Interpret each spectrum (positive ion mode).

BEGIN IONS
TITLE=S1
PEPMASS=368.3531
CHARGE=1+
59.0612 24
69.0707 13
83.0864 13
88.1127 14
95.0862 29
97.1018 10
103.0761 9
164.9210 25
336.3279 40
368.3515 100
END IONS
C23H46NO2+; most likely C23H45NO2 as [M+H]+. No structure assigned. A better scan would help confirm this. tR 368 s.
Peak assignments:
- m/z 69.0707 C5H9+
- m/z 83.0864 C6H11+
- m/z 88.1127 C5H14N+
- m/z 95.0862 C7H11+
- m/z 97.1018 C7H13+
- m/z 103.0761 C5H11O2+
- m/z 336.3279 C22H42NO+ (loss of CH4O)
- m/z 368.3515 C23H46NO2+ precursor

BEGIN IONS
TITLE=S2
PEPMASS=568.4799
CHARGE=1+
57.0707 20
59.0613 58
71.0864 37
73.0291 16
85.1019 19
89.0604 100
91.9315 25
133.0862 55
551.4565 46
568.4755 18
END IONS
[M+NH4]+ of C30H62O8; a weak lead is CCCCCCCCCCCCCCCCOCCOCCOCCOCCOCCOCCOCCO or something close to it. tR 369 s.
Peak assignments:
- m/z 57.0707 C4H9+
- m/z 71.0864 C5H11+
- m/z 73.0291 C3H5O2+
- m/z 85.1019 C6H13+
- m/z 551.4565 C30H63O8+ (loss of NH3)
- m/z 568.4755 C30H66NO8+ precursor
Chance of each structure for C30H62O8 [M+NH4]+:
- CCCCCCCCCCCCCCCCOCCOCCOCCOCCOCCOCCOCCO 61%
- other 39%

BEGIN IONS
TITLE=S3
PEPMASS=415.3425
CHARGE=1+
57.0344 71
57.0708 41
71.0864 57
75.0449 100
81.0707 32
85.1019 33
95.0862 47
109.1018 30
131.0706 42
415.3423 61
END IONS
C24H47O5+; most likely C24H46O5 as [M+H]+. No structure assigned. Class: Glycerolipids. tR 367 s.
Peak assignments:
- m/z 57.0344 C3H5O+
- m/z 57.0708 C4H9+
- m/z 71.0864 C5H11+
- m/z 75.0449 C3H7O2+
- m/z 81.0707 C6H9+
- m/z 85.1019 C6H13+
- m/z 95.0862 C7H11+
- m/z 109.1018 C8H13+
- m/z 131.0706 C6H11O3+
- m/z 415.3423 C24H47O5+ precursor
Chance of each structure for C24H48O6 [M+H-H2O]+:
- 3-(2,3-Dihydroxypropoxy)-2-hydroxypropyl stearate, CCCCCCCCCCCCCCCCCC(=O)OCC(O)COCC(O)CO 11%
- [2-(2,3-dihydroxypropoxy)-3-hydroxypropyl] octadecanoate, CCCCCCCCCCCCCCCCCC(=O)OCC(CO)OCC(O)CO 3%
- other 86%

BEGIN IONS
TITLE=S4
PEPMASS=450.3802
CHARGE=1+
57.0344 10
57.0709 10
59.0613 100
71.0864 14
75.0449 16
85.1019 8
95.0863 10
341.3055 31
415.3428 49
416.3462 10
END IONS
Ion formula probably C24H52NO6+. tR 369 s.
Peak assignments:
- m/z 57.0344 C3H5O+
- m/z 57.0709 C4H9+
- m/z 71.0864 C5H11+
- m/z 75.0449 C3H7O2+
- m/z 85.1019 C6H13+
- m/z 95.0863 C7H11+
- m/z 341.3055 C21H41O3+
- m/z 415.3428 C24H47O5+ (loss of H2O + NH3)
Chance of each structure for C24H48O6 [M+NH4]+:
- 3-(2,3-Dihydroxypropoxy)-2-hydroxypropyl stearate, CCCCCCCCCCCCCCCCCC(=O)OCC(O)COCC(O)CO 33%
- CCCCCCCCCCCCCCCCCC(=O)OC(CO)COCC(O)CO 4%
- CC(C)CCCCCCCCCCCCCCC(=O)OCC(O)COCC(O)CO 3%
- other 60%

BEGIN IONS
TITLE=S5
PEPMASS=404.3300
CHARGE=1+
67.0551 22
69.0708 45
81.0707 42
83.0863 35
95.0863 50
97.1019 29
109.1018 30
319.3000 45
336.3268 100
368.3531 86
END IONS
Ion formula probably C23H47ClNO2+. tR 368 s.
Peak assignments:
- m/z 67.0551 C5H7+
- m/z 69.0708 C5H9+
- m/z 81.0707 C6H9+
- m/z 83.0863 C6H11+
- m/z 95.0863 C7H11+
- m/z 97.1019 C7H13+
- m/z 109.1018 C8H13+
- m/z 336.3268 C22H42NO+ (loss of CH5ClO)
- m/z 368.3531 C23H46NO2+ (loss of HCl)

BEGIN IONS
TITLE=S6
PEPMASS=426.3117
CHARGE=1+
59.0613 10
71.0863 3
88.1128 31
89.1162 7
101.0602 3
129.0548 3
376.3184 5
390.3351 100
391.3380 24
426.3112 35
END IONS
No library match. No formula scored well. Losses from the precursor: HCl to 390.3351. Fragments with one fitting formula: 88.1128 C5H14N+, 59.0613 C2H7N2+. tR 368 s.

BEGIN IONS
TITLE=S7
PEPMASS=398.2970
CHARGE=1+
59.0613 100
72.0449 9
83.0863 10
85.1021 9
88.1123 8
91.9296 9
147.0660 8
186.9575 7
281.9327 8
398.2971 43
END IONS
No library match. No formula scored well. Fragments with one fitting formula: 88.1123 C5H14N+, 85.1021 C6H13+, 83.0863 C6H11+, 72.0449 C3H6NO+, 59.0613 C2H7N2+. tR 365 s.

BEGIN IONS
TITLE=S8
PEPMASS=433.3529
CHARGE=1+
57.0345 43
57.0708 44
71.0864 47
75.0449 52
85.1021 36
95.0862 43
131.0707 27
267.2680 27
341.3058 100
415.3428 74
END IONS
[M+H]+ of C24H48O6; a weak lead is 3-(2,3-Dihydroxypropoxy)-2-hydroxypropyl stearate, CCCCCCCCCCCCCCCCCC(=O)OCC(O)COCC(O)CO or something close to it. Class: Glycerolipids. tR 366 s.
Peak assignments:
- m/z 57.0345 C3H5O+
- m/z 57.0708 C4H9+
- m/z 71.0864 C5H11+
- m/z 75.0449 C3H7O2+
- m/z 85.1021 C6H13+
- m/z 95.0862 C7H11+
- m/z 131.0707 C6H11O3+
- m/z 267.2680 C18H35O+
- m/z 341.3058 C21H41O3+ (loss of C3H8O3)
- m/z 415.3428 C24H47O5+ (loss of H2O)
Chance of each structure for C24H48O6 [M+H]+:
- 3-(2,3-Dihydroxypropoxy)-2-hydroxypropyl stearate, CCCCCCCCCCCCCCCCCC(=O)OCC(O)COCC(O)CO 58%
- [2-(2,3-dihydroxypropoxy)-3-hydroxypropyl] octadecanoate, CCCCCCCCCCCCCCCCCC(=O)OCC(CO)OCC(O)CO 7%
- CCCCCCCCCCCCCCCCCC(=O)OC(CO)COCC(O)CO 6%
- CC(C)CCCCCCCCCCCCCCC(=O)OCC(O)COCC(O)CO 3%
- other 26%

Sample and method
Source: Homo sapiens
Instrument: Q-Exactive
Preparation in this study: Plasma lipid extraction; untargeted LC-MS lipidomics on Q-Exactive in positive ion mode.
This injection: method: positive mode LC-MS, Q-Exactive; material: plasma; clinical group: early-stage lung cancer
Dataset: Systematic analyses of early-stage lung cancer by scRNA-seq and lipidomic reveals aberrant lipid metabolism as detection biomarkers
